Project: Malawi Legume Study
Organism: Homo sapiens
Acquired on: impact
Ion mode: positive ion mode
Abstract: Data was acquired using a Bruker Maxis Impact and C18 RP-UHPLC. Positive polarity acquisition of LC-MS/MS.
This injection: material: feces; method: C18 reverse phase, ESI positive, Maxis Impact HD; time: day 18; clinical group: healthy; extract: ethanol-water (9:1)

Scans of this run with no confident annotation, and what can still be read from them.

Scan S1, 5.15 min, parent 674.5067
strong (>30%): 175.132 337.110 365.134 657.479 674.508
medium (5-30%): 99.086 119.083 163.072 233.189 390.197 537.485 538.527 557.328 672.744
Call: Tentative composition C33H72NO12+. This scan alone may not settle the call.

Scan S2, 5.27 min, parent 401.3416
strong (>30%): 383.332 [C27H43O+ (loss of H2O)] 384.334
medium (5-30%): 127.110 133.102 [C10H13+] 147.124 161.133 [C12H17+] 189.164 [C14H21+] 201.163 [C15H21+] 229.196 [C17H25+ (loss of C10H20O2)] 255.211 [C19H27+ (loss of C8H18O2)] 357.282 [C24H37O2+ (loss of C3H8)] 365.321 [C27H41+ (loss of 2 H2O)] 399.317 401.337 [precursor]
Call: Ion C27H45O2+, likely [M+H]+ of C27H44O2; structure open. (p = 0.76).
Chance of each structure: alfacalcidol, C=C1C(=CC=C2CCCC3(C)C2CCC3C(C)CCCC(C)C)CC(O)CC1O as [M+H]+ (0.34); 3beta-hydroxy-5-cholesten-26-al, CC(C=O)CCCC(C)C1CCC2C3CC=C4CC(O)CCC4(C)C3CCC12C as [M+H]+ (0.11); cholesta-5,7-dien-3beta,25-diol, CC(CCCC(C)(C)O)C1CCC2C3=CC=C4CC(O)CCC4(C)C3CCC21C as [M+H]+ (0.10); 24S,25-dihydroxycholesterol, CC(CCC(O)C(C)(C)O)C1CCC2C3CC=C4CC(O)CCC4(C)C3CCC12C as [M+H-H2O]+ (0.05); none of these (0.40)

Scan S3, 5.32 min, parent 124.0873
strong (>30%): 124.087 [precursor]
weak (<5%): 83.060 [C4H7N2+ (loss of C2H3N)] 84.054
Call: Tentative composition C6H10N3+. This scan alone may not settle the call. (p = 0.84)

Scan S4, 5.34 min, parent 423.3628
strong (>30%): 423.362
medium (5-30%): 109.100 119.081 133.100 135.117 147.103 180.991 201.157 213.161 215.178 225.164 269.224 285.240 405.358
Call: Ion formula C30H47O+; adduct and structure open. This scan alone may not settle the call.

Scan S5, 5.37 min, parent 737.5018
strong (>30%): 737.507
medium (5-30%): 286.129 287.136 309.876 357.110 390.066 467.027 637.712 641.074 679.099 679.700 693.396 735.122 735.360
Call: Ion formula C36H74NaO13+; adduct and structure open. Another ion of the same compound would help confirm this.

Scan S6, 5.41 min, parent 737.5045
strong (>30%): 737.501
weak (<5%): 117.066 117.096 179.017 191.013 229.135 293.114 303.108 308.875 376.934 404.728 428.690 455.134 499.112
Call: Tentative composition C36H74NaO13+. Another ion of the same compound would help confirm this.

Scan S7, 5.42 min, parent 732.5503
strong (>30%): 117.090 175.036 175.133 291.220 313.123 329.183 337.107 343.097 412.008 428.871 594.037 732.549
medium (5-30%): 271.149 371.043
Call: Tentative composition C36H78NO13+. This scan alone may not settle the call.

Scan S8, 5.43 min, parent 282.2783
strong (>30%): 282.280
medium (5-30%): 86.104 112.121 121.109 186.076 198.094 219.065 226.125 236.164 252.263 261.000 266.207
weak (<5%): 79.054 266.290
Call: Ion formula C18H36NO+; adduct and structure open. This scan alone may not settle the call.

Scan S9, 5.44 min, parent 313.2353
strong (>30%): 149.059 [C9H9O2+ (loss of C9H24O2)]
medium (5-30%): 105.034 [C7H5O+] 150.065 313.235 [precursor]
weak (<5%): 80.947 201.971 270.171 273.144 298.165 311.217
Call: Tentative composition C18H33O4+. This scan alone may not settle the call. (p = 0.75)

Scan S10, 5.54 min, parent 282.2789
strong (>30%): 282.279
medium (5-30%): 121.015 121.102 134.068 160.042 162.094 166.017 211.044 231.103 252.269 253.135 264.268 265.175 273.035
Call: Tentative composition C18H36NO+.

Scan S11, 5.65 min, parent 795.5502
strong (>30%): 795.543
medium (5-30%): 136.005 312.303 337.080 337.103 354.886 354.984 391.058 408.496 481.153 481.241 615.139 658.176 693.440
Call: Tentative composition C39H80NaO14+. Another ion of the same compound would help confirm this.

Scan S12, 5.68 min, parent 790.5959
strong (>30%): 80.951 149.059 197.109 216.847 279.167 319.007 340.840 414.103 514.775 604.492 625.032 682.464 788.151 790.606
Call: Tentative composition C43H85NO9P+. Another ion of the same compound would help confirm this. Some main peaks are unassigned, so the spectrum may be mixed.

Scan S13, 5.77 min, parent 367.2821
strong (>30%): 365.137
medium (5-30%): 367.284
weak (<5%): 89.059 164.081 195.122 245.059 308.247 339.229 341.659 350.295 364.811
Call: Ion formula C20H40NaO4+; adduct and structure open. Another ion of the same compound would help confirm this. Some main peaks are unassigned, so the spectrum may be mixed.

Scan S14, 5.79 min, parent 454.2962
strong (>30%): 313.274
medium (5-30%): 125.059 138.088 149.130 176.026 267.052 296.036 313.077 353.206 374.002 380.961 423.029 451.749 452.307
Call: Ion formula C21H45NO7P+; adduct and structure open. This scan alone may not settle the call.

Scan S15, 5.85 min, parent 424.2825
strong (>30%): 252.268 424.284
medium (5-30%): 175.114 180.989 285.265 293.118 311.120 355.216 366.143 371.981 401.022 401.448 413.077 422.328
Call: Tentative composition C20H43NO6P+. This scan alone may not settle the call.

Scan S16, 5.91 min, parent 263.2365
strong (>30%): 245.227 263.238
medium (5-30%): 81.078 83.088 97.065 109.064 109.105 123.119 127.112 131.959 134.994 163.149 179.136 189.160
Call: Tentative composition C18H31O+.

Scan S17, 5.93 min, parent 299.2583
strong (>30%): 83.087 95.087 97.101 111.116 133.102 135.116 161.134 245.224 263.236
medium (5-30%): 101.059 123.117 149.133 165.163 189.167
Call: Ion formula C18H35O3+; adduct and structure open.

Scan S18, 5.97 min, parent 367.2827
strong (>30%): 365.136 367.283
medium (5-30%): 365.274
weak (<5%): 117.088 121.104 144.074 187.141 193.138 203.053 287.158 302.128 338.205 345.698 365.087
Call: Ion formula C20H40NaO4+; adduct and structure open. Another ion of the same compound would help confirm this.

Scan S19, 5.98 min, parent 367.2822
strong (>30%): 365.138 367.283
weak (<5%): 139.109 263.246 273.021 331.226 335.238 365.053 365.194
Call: Ion formula C20H40NaO4+; adduct and structure open. Another ion of the same compound would help confirm this.

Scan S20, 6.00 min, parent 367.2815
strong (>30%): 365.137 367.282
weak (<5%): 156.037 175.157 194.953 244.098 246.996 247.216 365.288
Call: Ion formula C20H40NaO4+; adduct and structure open. Another ion of the same compound would help confirm this.

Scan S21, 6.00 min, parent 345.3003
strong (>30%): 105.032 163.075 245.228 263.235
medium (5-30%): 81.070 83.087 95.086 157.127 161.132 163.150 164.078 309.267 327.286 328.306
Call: Ion formula C20H41O4+; adduct and structure open. This scan alone may not settle the call.

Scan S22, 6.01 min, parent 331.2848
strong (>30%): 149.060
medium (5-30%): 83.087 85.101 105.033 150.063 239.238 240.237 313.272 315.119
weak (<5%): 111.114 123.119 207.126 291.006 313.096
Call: Ion formula C19H39O4+; adduct and structure open. This scan alone may not settle the call.

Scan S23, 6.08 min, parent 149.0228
strong (>30%): 105.033 [C7H5O+ (loss of CO2)] 106.038 149.022 [precursor]
medium (5-30%): 104.013 122.073
Call: Tentative composition C8H5O3+. (p = 0.59)

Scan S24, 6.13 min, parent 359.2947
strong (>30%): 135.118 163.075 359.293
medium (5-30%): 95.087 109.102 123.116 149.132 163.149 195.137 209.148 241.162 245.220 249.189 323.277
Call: Ion formula C24H39O2+; adduct and structure open.

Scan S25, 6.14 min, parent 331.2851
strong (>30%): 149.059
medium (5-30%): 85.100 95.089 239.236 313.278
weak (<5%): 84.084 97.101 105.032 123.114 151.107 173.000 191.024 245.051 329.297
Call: Ion formula C19H39O4+; adduct and structure open. This scan alone may not settle the call.

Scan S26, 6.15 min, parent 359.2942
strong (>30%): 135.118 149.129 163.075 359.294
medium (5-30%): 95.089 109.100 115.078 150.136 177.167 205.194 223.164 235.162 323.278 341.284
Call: Ion formula C24H39O2+; adduct and structure open.

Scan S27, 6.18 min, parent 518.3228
strong (>30%): 104.106 [C5H14NO+] 459.249 [C21H41NaO7P+ (loss of C3H9N)] 518.324 [precursor]
medium (5-30%): 184.071 313.270 314.279 460.262 515.318 516.315
weak (<5%): 183.098 [C8H16NaO3+] 197.098 281.098 415.211 499.384
Call: Probably LPC 16:0, C24H50NO7P, as [M+Na]+. (p = 0.74)

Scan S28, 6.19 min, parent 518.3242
strong (>30%): 104.106 [C5H14NO+] 459.249 [C21H41NaO7P+ (loss of C3H9N)] 518.324 [precursor]
medium (5-30%): 146.977 184.073 313.293 460.250 515.323 516.319
weak (<5%): 86.097 [C5H12N+] 206.097 248.910 313.269 337.111
Call: Probably LPC 16:0, C24H50NO7P, as [M+Na]+. (p = 0.74)

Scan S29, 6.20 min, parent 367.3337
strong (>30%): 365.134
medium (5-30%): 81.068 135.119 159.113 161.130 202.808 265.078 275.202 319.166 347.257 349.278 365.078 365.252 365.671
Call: Tentative composition C27H43+. This scan alone may not settle the call. Some main peaks are unassigned, so the spectrum may be mixed.
